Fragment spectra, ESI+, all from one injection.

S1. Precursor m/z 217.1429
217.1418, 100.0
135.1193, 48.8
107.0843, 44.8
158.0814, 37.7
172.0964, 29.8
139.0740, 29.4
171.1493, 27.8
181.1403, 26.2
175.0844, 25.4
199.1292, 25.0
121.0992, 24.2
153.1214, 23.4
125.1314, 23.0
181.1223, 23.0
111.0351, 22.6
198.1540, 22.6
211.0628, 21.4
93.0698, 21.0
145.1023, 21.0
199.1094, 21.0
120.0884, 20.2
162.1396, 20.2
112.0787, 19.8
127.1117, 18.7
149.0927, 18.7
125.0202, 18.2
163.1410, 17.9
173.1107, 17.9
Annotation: The ion is C11H21O4+. A better scan would help confirm this. Some main peaks are unassigned, so the spectrum may be mixed. It comes off at 252 s.

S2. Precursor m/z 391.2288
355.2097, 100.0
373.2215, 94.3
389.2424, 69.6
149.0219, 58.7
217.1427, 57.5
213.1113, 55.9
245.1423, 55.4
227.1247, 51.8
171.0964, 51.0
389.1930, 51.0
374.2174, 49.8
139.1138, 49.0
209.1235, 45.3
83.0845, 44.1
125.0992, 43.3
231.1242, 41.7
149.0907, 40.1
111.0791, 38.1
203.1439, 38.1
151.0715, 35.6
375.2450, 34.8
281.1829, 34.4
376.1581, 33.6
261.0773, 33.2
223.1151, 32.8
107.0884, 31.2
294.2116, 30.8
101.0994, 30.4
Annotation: Tentatively Lubiprostone, CCCCC(F)(F)C1(O)CCC2C(CC(=O)C2CCCCCCC(=O)O)O1 (C20H32F2O5, [M+H]+). It comes off at 252 s.

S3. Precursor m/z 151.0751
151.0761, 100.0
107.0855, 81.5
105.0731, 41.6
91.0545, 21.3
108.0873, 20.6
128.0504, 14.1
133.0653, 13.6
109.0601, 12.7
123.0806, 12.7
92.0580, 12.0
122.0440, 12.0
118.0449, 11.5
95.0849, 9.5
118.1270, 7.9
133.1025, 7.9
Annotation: Likely formula C9H10O2 ([M+H]+, ion C9H11O2+). A better scan would help confirm this. Confidence 0.93. It comes off at 254 s.
Possible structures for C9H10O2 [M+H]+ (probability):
  3,4-Dimethylbenzoic acid, Cc1ccc(C(=O)O)cc1C 0.09
  3,5-dimethylbenzoic acid, Cc1cc(C)cc(C(=O)O)c1 0.05
  other 0.86
Annotated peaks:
  151.0761 C9H11O2+ (precursor)
  133.0653 C9H9O+ loss of H2O
  123.0806 C8H11O+ loss of CO
  107.0855 C8H11+ loss of CO2
  95.0849 C7H11+ loss of C2O2
  91.0545 C7H7+ loss of C2H4O2

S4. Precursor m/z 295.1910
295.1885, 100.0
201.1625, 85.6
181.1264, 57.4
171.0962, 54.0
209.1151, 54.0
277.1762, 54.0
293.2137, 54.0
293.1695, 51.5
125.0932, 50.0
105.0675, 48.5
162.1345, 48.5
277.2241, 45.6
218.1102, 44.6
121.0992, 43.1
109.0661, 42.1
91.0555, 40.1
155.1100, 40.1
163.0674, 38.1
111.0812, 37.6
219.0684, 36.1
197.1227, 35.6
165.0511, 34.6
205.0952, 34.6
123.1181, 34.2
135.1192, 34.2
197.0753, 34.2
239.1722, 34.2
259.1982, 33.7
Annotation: The ion is C17H27O4+. Some main peaks are unassigned, so the spectrum may be mixed. It comes off at 254 s.

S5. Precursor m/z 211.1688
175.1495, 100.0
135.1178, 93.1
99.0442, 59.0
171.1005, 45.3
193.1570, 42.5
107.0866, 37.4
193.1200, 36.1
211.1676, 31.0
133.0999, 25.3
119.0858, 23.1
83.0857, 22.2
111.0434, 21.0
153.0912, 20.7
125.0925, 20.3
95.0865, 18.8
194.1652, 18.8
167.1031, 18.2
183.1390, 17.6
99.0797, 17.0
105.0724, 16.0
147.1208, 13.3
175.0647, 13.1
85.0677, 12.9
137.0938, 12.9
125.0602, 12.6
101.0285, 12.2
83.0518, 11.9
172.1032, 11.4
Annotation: The ion is C13H23O2+. It comes off at 254 s.

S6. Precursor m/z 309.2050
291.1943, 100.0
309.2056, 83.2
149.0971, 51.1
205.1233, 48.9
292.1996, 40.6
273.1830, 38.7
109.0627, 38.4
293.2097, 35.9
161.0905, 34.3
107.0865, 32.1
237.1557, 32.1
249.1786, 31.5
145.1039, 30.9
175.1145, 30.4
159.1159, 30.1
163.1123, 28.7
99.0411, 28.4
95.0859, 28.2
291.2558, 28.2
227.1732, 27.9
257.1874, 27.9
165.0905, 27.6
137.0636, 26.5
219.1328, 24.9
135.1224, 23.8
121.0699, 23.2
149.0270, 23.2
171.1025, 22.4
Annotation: Best ion formula, uncertain: C18H29O4+. It comes off at 256 s.

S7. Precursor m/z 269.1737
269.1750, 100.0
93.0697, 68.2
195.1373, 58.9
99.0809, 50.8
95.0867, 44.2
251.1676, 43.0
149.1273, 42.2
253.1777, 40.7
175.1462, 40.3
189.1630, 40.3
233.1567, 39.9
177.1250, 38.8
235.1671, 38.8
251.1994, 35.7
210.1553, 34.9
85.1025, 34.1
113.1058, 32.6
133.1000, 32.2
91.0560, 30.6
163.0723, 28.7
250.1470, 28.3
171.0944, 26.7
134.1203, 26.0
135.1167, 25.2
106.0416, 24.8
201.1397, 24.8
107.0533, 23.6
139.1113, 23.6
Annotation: Best ion formula, uncertain: C15H25O4+. A better scan would help confirm this. Some main peaks are unassigned, so the spectrum may be mixed. It comes off at 256 s.

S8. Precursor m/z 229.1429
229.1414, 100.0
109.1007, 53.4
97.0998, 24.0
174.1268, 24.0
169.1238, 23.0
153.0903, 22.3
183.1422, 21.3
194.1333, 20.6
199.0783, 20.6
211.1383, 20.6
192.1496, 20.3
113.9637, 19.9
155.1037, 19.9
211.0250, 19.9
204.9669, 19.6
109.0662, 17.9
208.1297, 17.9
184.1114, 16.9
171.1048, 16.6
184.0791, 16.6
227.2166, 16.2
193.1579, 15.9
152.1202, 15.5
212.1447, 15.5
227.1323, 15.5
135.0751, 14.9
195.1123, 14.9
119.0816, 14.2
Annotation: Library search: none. No formula scored well. Precursor loses C5H8O4 to 97.0998. Small ions: 109.1007 C8H13+. It comes off at 256 s.

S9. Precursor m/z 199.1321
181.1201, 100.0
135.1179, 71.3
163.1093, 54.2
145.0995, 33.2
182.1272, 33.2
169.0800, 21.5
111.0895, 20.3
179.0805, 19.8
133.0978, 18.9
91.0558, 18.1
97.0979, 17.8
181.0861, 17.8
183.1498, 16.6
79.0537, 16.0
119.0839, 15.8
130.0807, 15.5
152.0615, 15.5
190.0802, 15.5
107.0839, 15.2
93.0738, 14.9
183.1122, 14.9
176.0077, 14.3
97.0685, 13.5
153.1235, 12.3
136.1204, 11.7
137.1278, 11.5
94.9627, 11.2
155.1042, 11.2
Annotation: Best ion formula, uncertain: C11H19O3+. Some main peaks are unassigned, so the spectrum may be mixed. It comes off at 258 s.

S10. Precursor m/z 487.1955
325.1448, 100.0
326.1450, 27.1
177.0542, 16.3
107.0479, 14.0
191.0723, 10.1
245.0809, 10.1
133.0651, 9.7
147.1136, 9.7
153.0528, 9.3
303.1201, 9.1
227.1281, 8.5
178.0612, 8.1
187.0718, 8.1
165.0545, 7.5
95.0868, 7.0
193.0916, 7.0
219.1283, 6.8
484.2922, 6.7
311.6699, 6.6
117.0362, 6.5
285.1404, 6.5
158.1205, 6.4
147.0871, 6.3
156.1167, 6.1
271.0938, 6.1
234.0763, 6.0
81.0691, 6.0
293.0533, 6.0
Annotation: Best ion formula, uncertain: C26H31O9+. A better scan would help confirm this. Confidence 0.70. It comes off at 259 s.
Annotated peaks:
  325.1448 C20H21O4+
  245.0809 C14H13O4+
  227.1281 C12H19O4+
  177.0542 C10H9O3+
  165.0545 C9H9O3+
  133.0651 C9H9O+
  81.0691 C6H9+

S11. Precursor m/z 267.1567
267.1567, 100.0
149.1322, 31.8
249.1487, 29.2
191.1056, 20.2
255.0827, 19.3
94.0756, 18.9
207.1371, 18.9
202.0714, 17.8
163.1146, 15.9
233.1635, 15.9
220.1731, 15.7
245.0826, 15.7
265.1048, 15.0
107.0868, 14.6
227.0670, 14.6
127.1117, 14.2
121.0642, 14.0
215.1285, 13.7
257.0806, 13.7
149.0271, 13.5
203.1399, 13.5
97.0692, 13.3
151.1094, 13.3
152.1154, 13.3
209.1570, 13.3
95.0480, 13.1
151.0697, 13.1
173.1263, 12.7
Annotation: Best ion formula, uncertain: C13H24NaO4+. It comes off at 259 s.

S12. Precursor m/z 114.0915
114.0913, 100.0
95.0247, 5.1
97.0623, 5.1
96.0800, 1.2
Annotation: Likely formula C6H11NO ([M+H]+, ion C6H12NO+). It comes off at 259 s.

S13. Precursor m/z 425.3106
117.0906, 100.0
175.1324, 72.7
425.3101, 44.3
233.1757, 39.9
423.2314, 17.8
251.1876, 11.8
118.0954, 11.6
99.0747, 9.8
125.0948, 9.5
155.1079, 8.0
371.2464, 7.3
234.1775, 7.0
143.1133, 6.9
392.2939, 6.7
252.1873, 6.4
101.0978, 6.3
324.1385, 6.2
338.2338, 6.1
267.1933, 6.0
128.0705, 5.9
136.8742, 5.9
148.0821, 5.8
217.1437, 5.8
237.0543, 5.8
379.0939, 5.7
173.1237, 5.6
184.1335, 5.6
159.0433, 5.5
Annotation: Likely PPG (7), CC(O)COC(C)COC(C)COC(C)COC(C)COC(C)COC(C)CO (C21H44O8, [M+H]+). Likely class: Organooxygen compounds. Confidence 0.83. It comes off at 260 s.
Possible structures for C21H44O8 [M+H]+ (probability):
  PPG (7), CC(O)COC(C)COC(C)COC(C)COC(C)COC(C)COC(C)CO 0.83
  other 0.17
Annotated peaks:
  425.3101 C21H45O8+ (precursor)
  233.1757 C12H25O4+
  217.1437 C11H21O4+
  175.1324 C9H19O3+
  117.0906 C6H13O2+

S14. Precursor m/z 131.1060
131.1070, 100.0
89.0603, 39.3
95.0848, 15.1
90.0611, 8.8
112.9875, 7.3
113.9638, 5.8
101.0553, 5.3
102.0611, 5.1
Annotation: Likely formula C7H14O2 ([M+H]+, ion C7H15O2+). A better scan would help confirm this. Confidence 0.71. It comes off at 262 s.
Possible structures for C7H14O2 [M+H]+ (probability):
  Methyl hexanoate, CCCCCC(=O)OC 0.23
  pentyl acetate, CCCCCOC(C)=O 0.16
  Heptanoate, CCCCCCC(=O)O 0.07
  4-Propoxy-2-butanone, CCCOCCC(C)=O 0.04
  other 0.50
Annotated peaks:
  131.1070 C7H15O2+ (precursor)
  95.0848 C7H11+ loss of 2 H2O

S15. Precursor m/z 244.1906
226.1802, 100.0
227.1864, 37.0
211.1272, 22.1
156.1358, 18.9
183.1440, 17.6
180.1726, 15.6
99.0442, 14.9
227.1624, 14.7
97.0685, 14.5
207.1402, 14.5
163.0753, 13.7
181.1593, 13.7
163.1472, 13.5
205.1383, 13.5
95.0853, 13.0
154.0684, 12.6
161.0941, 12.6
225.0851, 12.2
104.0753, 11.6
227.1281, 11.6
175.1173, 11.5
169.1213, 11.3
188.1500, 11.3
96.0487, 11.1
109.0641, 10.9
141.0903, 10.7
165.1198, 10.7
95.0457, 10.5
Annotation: The ion is C13H26NO3+. It comes off at 262 s.

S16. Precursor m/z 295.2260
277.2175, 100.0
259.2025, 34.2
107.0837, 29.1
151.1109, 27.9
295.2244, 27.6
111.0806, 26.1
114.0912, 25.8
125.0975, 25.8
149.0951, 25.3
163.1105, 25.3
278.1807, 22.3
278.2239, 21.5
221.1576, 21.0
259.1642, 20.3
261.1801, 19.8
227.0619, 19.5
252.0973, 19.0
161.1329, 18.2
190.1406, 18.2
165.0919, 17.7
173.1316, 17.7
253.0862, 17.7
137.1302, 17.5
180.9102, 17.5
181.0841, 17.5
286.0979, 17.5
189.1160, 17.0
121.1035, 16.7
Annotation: Best ion formula, uncertain: C18H31O3+. Some main peaks are unassigned, so the spectrum may be mixed. It comes off at 263 s.

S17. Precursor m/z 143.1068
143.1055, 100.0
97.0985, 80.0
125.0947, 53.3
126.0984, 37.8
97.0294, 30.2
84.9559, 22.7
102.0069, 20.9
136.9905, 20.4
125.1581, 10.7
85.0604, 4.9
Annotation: Likely formula C8H14O2 ([M+H]+, ion C8H15O2+). It comes off at 263 s.

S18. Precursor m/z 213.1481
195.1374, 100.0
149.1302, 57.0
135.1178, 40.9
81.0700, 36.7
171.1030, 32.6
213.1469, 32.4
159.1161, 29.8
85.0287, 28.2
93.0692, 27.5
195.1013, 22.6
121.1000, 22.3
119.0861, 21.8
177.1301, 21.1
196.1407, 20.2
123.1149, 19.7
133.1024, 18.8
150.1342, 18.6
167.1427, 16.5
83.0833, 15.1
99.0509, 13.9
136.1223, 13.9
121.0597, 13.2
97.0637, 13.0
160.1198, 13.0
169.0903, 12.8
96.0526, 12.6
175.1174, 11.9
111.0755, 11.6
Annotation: The ion is C12H21O3+. It comes off at 265 s.

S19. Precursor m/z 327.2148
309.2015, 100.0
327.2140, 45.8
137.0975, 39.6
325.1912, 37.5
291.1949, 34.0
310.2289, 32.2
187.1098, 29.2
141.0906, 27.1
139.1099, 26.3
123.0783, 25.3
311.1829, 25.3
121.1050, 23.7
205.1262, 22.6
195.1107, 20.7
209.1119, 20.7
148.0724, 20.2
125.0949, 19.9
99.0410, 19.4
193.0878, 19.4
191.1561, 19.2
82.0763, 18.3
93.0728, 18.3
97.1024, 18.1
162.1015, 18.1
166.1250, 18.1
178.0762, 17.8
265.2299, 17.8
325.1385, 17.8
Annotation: Best ion formula, uncertain: C18H31O5+. A better scan would help confirm this. Some main peaks are unassigned, so the spectrum may be mixed. It comes off at 265 s.

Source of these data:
Listed for the study as a whole: Homo sapiens, environmental samples
Instrument: maXis
Preparation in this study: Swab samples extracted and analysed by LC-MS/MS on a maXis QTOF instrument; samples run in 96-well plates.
Material: house wall surface
Data set: Amazon skin and environmental samples
Keywords: Amazon, skin, environment
